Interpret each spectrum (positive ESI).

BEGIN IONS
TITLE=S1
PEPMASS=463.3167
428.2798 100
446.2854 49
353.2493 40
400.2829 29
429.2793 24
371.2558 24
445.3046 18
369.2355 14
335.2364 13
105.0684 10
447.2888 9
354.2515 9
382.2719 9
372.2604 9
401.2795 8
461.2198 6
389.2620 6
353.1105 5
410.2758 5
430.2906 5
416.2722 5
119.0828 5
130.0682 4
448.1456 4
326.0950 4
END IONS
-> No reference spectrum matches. Candidate ion formulas, none certain: C26H43N2O5+, score 0.49. Neutral losses: NH3 to 446.2854, H2O to 445.3046, H2O + NH3 to 428.2798. tR 664 s.

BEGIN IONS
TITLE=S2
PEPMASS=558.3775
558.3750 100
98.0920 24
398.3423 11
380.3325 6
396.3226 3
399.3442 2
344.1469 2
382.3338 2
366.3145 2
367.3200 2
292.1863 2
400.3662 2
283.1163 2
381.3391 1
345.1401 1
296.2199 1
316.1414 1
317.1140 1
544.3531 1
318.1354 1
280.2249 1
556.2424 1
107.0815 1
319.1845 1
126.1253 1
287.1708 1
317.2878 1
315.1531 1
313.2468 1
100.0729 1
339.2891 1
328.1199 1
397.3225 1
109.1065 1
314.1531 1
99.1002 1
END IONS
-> Likely formula C33H51NO6 ([M+H]+, ion C33H52NO6+). tR 665 s.

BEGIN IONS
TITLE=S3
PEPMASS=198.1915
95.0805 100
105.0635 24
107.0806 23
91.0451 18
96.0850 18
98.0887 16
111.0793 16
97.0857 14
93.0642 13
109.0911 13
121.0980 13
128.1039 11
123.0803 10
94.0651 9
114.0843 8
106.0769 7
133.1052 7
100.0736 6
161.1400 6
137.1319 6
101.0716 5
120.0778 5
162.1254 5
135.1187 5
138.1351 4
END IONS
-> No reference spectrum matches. Formula: undetermined. tR 665 s.

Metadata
The study covers: Salinispora, Pseudomonas stutzeri, Pseudomonas plecoglossicida, Bacillus velezensis
MS platform: micrOTOF-Q II
Preparation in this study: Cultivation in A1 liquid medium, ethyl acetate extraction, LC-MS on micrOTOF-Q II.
Medium: A1 liquid medium
Extract: ethyl acetate
Material: culture extract
Data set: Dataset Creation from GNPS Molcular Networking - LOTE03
